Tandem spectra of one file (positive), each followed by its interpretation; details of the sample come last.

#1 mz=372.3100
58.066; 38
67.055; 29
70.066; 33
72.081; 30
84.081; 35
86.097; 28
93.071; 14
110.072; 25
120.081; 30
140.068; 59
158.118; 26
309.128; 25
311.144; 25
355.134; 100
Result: Best ion formula, uncertain: C21H42NO4+. A better scan would help confirm this. Retention time: 195 s.

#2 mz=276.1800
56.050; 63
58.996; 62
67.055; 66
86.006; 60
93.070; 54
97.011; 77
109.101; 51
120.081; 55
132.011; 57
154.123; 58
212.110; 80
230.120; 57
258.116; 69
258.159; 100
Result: Low-mass fragments fit 120.081 C8H10N+, 109.101 C8H13+, 93.070 C7H9+, 67.055 C5H7+, 56.050 C3H6N+. Possible markers: 120.081 (phenylalanine immonium). Retention time: 198 s.

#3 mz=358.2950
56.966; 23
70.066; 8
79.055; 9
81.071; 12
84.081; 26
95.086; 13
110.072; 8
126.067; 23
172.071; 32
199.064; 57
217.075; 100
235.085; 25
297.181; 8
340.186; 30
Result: Best ion formula, uncertain: C20H40NO4+. A better scan would help confirm this. Much of the strong signal is not assigned to this ion. Retention time: 199 s.

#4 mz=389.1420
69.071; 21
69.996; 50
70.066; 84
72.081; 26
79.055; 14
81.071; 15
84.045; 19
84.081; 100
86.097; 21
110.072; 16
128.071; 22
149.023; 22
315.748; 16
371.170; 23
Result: Low-mass fragments fit 86.097 C5H12N+, 84.081 C5H10N+, 84.045 C4H6NO+, 81.071 C6H9+, 79.055 C6H7+, 72.081 C4H10N+, 70.066 C4H8N+, 69.071 C5H9+. Possible markers: 86.097 (leucine or isoleucine immonium), 84.081 (lysine or pipecolate immonium), 84.045 (glutamate or glutamine fragment). Retention time: 194 s.

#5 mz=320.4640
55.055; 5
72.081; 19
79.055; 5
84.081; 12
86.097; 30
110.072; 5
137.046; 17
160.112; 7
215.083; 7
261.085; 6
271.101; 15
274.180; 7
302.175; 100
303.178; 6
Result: Low-mass fragments fit 86.097 C5H12N+, 84.081 C5H10N+, 72.081 C4H10N+, 55.055 C4H7+. Possible markers: 86.097 (leucine or isoleucine immonium). Retention time: 200 s.

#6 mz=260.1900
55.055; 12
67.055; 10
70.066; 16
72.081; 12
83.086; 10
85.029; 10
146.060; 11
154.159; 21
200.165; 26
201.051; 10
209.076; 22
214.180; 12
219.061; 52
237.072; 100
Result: Low-mass fragments fit 154.159 C10H20N+, 83.086 C6H11+, 72.081 C4H10N+, 70.066 C4H8N+, 67.055 C5H7+, 55.055 C4H7+. Possible markers: 70.066 (proline immonium). Retention time: 197 s.

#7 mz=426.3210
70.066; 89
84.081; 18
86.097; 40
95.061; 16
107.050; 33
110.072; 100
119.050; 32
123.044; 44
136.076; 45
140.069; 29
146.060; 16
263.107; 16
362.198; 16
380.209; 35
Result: Low-mass fragments fit 95.061 C5H7N2+, 86.097 C5H12N+, 84.081 C5H10N+, 70.066 C4H8N+. Possible markers: 86.097 (leucine or isoleucine immonium), 84.081 (lysine or pipecolate immonium), 70.066 (proline immonium). Retention time: 201 s.

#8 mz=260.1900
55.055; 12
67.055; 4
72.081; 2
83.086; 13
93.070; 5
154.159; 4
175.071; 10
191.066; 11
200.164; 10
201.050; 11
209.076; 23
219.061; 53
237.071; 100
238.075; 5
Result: Low-mass fragments fit 83.086 C6H11+, 55.055 C4H7+. Retention time: 195 s.

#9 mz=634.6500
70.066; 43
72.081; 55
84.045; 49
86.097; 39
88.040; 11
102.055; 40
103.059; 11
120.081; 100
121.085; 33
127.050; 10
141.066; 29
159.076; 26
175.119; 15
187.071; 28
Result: Low-mass fragments fit 120.081 C8H10N+, 102.055 C4H8NO2+, 88.040 C3H6NO2+, 86.097 C5H12N+, 84.045 C4H6NO+, 72.081 C4H10N+, 70.066 C4H8N+. Possible markers: 120.081 (phenylalanine immonium), 86.097 (leucine or isoleucine immonium), 84.045 (glutamate or glutamine fragment). Ranked ion formulas (unconfirmed): C42H84NO2+, score 0.48. Retention time: 194 s.

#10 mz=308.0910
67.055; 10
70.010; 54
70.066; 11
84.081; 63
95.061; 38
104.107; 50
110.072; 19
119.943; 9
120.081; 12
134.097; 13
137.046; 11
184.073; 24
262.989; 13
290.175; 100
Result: Best ion formula, uncertain: C17H11N5Na+. A better scan would help confirm this. Retention time: 199 s.

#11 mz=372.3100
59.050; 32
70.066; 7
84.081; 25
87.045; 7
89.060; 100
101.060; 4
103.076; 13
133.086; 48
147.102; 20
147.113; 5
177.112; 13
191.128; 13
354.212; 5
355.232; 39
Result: Best ion formula, uncertain: C21H42NO4+. Retention time: 201 s.

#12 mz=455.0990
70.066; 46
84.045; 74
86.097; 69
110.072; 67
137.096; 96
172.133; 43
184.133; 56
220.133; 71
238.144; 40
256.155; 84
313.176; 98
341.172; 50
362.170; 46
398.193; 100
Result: Low-mass fragments fit 86.097 C5H12N+, 84.045 C4H6NO+, 70.066 C4H8N+. Possible markers: 86.097 (leucine or isoleucine immonium), 84.045 (glutamate or glutamine fragment), 70.066 (proline immonium). Retention time: 196 s.

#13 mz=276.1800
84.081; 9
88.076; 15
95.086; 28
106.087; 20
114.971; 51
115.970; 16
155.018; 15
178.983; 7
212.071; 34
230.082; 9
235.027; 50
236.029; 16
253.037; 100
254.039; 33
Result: Composition C13H26NO5+; not identified further. A better scan would help confirm this. Much of the strong signal is not assigned to this ion. Retention time: 195 s.

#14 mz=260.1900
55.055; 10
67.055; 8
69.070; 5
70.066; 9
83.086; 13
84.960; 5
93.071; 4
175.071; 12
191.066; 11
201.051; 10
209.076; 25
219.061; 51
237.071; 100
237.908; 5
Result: Low-mass fragments fit 83.086 C6H11+, 70.066 C4H8N+, 67.055 C5H7+, 55.055 C4H7+. Retention time: 194 s.

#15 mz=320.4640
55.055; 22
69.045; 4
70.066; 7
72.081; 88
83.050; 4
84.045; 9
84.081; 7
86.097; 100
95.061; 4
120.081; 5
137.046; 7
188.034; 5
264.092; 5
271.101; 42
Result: Low-mass fragments fit 120.081 C8H10N+, 86.097 C5H12N+, 84.081 C5H10N+, 84.045 C4H6NO+, 72.081 C4H10N+, 70.066 C4H8N+, 55.055 C4H7+. Possible markers: 86.097 (leucine or isoleucine immonium). Retention time: 198 s.

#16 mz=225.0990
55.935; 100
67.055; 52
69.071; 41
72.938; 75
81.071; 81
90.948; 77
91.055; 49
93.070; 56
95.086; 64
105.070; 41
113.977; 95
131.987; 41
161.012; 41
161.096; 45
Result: Low-mass fragments fit 105.070 C8H9+, 95.086 C7H11+, 93.070 C7H9+, 91.055 C7H7+, 81.071 C6H9+, 69.071 C5H9+, 67.055 C5H7+. Possible markers: 91.055 (benzyl or tropylium). Retention time: 196 s.

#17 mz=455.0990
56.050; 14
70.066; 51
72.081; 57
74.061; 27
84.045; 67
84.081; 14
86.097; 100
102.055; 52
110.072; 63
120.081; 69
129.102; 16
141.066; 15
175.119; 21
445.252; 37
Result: Low-mass fragments fit 120.081 C8H10N+, 102.055 C4H8NO2+, 86.097 C5H12N+, 84.045 C4H6NO+, 74.061 C3H8NO+, 72.081 C4H10N+, 70.066 C4H8N+, 56.050 C3H6N+. Possible markers: 120.081 (phenylalanine immonium), 86.097 (leucine or isoleucine immonium), 84.045 (glutamate or glutamine fragment). Retention time: 194 s.

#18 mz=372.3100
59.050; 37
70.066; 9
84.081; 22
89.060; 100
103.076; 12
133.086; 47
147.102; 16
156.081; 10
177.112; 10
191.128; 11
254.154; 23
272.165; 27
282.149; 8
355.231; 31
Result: Main product ions: 147.102 C7H15O3+, 103.076 C5H11O2+, 84.081 C5H10N+, 59.050 C3H7O+. Best ion formula, uncertain: C21H42NO4+. Retention time: 199 s.

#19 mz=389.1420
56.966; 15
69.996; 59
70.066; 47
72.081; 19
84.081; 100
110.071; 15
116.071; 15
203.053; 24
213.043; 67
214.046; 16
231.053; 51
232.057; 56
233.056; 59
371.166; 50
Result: Low-mass fragments fit 116.071 C5H10NO2+, 84.081 C5H10N+, 72.081 C4H10N+, 70.066 C4H8N+. Possible markers: 84.081 (lysine or pipecolate immonium), 70.066 (proline immonium). Retention time: 195 s.

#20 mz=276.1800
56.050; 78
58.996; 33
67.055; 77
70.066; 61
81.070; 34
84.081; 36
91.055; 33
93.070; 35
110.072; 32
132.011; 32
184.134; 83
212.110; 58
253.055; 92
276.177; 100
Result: C13H26NO5+; most likely C13H25NO5 as [M+H]+. No structure assigned. A better scan would help confirm this. Retention time: 201 s.

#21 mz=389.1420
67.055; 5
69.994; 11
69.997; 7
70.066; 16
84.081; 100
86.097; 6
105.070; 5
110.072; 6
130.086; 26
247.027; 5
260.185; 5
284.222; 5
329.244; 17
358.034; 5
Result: Low-mass fragments fit 105.070 C8H9+, 86.097 C5H12N+, 84.081 C5H10N+, 70.066 C4H8N+. Possible markers: 84.081 (lysine or pipecolate immonium), 70.066 (proline immonium). Retention time: 200 s.

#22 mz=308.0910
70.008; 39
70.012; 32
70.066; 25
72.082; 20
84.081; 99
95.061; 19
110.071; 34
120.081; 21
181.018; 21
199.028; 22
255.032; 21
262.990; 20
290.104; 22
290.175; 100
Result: Best ion formula, uncertain: C17H11N5Na+. A better scan would help confirm this. Retention time: 198 s.

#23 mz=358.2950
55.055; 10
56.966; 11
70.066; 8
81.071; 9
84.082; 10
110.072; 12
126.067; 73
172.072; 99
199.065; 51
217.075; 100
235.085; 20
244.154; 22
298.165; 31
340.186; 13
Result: Best ion formula, uncertain: C20H40NO4+. A better scan would help confirm this. Retention time: 201 s.

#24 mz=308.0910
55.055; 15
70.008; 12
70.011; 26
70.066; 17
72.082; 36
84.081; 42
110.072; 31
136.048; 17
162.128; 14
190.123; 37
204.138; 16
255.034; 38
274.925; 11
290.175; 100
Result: Best ion formula, uncertain: C17H11N5Na+. A better scan would help confirm this. Retention time: 195 s.

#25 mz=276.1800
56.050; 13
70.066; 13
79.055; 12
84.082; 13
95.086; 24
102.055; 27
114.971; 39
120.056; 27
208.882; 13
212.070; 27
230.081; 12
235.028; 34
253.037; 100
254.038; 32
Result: Low-mass fragments fit 102.055 C4H8NO2+, 95.086 C7H11+, 84.082 C5H10N+, 79.055 C6H7+, 70.066 C4H8N+, 56.050 C3H6N+. Retention time: 197 s.

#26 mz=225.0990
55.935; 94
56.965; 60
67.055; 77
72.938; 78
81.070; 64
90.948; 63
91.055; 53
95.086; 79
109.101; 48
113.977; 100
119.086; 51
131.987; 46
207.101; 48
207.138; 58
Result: Low-mass fragments fit 119.086 C9H11+, 109.101 C8H13+, 95.086 C7H11+, 91.055 C7H7+, 81.070 C6H9+, 67.055 C5H7+. Possible markers: 91.055 (benzyl or tropylium). Retention time: 194 s.

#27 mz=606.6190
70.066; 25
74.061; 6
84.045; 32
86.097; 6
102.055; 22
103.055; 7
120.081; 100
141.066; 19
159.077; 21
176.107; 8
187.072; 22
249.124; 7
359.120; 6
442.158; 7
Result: Low-mass fragments fit 120.081 C8H10N+, 103.055 C8H7+, 102.055 C4H8NO2+, 86.097 C5H12N+, 84.045 C4H6NO+, 74.061 C3H8NO+, 70.066 C4H8N+. Possible markers: 120.081 (phenylalanine immonium), 84.045 (glutamate or glutamine fragment), 70.066 (proline immonium). Ranked ion formulas (unconfirmed): C40H80NO2+, score 0.67. Retention time: 194 s.

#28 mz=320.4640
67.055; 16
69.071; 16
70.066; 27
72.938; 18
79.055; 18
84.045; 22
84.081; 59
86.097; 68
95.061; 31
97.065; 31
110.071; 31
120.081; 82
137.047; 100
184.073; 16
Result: Low-mass fragments fit 120.081 C8H10N+, 95.061 C5H7N2+, 86.097 C5H12N+, 84.081 C5H10N+, 84.045 C4H6NO+, 79.055 C6H7+, 70.066 C4H8N+, 69.071 C5H9+. Possible markers: 120.081 (phenylalanine immonium), 84.081 (lysine or pipecolate immonium), 84.045 (glutamate or glutamine fragment). Retention time: 194 s.

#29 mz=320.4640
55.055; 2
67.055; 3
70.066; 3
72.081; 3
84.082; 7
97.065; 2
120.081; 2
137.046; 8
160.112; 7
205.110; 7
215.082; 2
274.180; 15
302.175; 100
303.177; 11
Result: Low-mass fragments fit 84.082 C5H10N+. Retention time: 201 s.

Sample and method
Source: Papio
Mass spectrometer: Q Exactive
Preparation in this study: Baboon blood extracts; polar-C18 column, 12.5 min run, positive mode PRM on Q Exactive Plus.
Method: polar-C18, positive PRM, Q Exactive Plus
Material: blood
Study: Massive UTEP BB Pos PRM 04192019
